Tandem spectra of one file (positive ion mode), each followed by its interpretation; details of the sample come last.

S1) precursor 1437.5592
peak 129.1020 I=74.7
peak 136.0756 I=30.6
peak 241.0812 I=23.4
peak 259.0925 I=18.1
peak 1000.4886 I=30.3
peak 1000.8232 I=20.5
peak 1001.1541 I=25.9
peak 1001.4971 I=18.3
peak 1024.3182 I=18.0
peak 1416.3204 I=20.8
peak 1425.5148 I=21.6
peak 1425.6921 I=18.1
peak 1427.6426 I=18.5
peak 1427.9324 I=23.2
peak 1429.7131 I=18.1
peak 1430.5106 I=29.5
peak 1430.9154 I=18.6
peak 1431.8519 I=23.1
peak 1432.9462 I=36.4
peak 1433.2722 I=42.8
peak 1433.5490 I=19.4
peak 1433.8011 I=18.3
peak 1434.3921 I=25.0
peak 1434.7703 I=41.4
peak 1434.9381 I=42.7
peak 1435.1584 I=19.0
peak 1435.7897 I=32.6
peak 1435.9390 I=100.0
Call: Low-mass fragments fit 136.0756 C8H10NO+, 129.1020 C6H13N2O+. Retention time: 469 s.

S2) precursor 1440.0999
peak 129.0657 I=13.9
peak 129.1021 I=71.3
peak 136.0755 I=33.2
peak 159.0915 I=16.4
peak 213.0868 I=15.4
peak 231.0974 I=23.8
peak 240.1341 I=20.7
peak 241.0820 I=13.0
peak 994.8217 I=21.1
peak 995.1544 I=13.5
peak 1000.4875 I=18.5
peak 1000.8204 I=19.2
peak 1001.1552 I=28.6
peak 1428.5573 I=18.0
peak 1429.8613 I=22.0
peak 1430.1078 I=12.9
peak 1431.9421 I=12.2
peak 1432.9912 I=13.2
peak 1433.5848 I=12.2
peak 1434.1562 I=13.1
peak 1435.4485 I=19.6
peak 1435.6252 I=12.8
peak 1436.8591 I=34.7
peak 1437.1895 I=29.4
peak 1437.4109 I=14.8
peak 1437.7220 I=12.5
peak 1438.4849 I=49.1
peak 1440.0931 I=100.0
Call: Low-mass fragments fit 159.0915 C10H11N2+, 136.0755 C8H10NO+, 129.1021 C6H13N2O+, 129.0657 C5H9N2O2+. Retention time: 470 s.

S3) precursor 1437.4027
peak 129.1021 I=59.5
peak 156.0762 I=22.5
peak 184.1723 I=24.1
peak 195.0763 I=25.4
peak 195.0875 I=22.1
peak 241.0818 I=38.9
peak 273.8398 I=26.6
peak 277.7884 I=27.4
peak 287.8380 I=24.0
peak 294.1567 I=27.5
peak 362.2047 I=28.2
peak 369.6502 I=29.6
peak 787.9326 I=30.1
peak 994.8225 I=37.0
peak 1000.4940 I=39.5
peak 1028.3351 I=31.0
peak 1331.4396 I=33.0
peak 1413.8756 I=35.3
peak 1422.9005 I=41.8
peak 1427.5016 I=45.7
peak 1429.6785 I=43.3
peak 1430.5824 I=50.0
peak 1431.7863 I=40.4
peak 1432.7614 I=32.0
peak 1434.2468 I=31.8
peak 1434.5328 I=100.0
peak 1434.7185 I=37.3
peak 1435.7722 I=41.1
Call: Low-mass fragments fit 156.0762 C6H10N3O2+, 129.1021 C6H13N2O+. Retention time: 470 s.

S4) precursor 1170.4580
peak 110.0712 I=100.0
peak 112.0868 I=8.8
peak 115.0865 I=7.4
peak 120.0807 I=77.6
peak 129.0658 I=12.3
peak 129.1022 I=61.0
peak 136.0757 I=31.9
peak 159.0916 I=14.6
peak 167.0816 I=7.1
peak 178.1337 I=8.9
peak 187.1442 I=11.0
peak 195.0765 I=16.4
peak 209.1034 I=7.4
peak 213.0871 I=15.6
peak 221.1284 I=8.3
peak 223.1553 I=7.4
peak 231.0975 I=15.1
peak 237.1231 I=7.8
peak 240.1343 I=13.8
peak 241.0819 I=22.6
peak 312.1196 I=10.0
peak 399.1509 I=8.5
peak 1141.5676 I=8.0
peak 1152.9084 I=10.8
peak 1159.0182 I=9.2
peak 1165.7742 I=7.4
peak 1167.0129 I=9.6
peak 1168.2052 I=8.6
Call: Low-mass fragments fit 167.0816 C8H11N2O2+, 159.0916 C10H11N2+, 136.0757 C8H10NO+, 129.1022 C6H13N2O+, 129.0658 C5H9N2O2+, 120.0807 C8H10N+, 115.0865 C5H11N2O+, 112.0868 C5H10N3+, 110.0712 C5H8N3+. Retention time: 471 s.

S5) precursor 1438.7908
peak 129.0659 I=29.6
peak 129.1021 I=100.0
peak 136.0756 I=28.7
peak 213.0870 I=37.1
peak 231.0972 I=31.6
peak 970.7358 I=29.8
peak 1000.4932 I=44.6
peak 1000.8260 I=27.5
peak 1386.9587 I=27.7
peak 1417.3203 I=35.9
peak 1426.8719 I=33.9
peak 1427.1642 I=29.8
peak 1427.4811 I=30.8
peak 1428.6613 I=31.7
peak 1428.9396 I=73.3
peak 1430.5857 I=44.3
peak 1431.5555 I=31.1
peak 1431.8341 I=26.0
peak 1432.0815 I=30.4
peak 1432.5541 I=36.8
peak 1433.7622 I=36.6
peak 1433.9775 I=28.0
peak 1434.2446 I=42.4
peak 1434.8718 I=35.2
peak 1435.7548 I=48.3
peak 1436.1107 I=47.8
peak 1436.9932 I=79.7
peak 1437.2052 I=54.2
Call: Low-mass fragments fit 136.0756 C8H10NO+, 129.1021 C6H13N2O+, 129.0659 C5H9N2O2+. Retention time: 472 s.

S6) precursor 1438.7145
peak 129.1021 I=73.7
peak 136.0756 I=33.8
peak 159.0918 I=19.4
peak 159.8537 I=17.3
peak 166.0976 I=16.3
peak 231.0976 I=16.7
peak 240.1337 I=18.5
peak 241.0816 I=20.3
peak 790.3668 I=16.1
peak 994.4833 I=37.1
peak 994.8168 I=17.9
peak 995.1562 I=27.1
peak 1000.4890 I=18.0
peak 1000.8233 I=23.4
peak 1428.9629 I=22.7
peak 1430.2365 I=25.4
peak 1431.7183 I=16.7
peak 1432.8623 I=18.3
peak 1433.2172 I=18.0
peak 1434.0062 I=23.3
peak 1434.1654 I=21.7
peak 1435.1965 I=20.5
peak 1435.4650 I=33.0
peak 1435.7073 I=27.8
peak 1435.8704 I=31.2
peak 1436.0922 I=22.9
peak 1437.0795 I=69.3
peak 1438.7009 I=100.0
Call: Low-mass fragments fit 166.0976 C8H12N3O+, 159.0918 C10H11N2+, 136.0756 C8H10NO+, 129.1021 C6H13N2O+. Retention time: 472 s.

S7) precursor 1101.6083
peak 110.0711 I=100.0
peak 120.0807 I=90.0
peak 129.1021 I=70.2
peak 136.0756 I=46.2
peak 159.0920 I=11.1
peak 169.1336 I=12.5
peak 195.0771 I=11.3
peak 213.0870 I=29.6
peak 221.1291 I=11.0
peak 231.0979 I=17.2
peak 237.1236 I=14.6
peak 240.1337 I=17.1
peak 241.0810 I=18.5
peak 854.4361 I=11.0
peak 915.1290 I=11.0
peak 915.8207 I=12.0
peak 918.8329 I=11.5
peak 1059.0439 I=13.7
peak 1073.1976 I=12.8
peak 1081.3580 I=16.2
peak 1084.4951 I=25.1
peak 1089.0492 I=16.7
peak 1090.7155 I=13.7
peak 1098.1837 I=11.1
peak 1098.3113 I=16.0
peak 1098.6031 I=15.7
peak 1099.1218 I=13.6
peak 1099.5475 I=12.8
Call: Low-mass fragments fit 169.1336 C9H17N2O+, 159.0920 C10H11N2+, 136.0756 C8H10NO+, 129.1021 C6H13N2O+, 120.0807 C8H10N+, 110.0711 C5H8N3+. Retention time: 472 s.

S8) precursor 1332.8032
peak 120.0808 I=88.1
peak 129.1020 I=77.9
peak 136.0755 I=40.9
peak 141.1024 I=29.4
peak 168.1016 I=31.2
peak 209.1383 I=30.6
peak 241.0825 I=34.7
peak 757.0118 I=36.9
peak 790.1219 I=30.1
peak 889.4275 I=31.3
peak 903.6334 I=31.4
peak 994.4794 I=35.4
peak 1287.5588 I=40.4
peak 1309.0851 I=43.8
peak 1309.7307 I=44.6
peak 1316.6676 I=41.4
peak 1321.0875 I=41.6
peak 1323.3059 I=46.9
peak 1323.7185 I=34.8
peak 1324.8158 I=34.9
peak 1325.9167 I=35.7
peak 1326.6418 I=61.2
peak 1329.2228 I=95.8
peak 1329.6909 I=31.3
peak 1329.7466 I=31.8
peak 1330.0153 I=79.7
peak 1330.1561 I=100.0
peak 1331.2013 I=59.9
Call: Low-mass fragments fit 141.1024 C7H13N2O+, 136.0755 C8H10NO+, 129.1020 C6H13N2O+, 120.0808 C8H10N+. Retention time: 473 s.

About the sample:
Acquired on: Orbitrap Fusion Lumos
Preparation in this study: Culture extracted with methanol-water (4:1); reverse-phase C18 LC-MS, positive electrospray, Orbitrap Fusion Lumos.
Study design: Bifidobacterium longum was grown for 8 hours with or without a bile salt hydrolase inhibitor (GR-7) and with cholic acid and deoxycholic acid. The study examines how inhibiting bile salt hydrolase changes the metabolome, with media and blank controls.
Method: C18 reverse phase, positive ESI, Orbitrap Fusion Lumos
Run type: pooled QC
Dataset: Bile salt hydrolase Inhibitor (GR-7) and Cholic acid (CA)/Deoxycholic Acid (DCA) treated Bifidobacterium Samples
Tags: Bifidobacterium, Bile Acids, GR-7
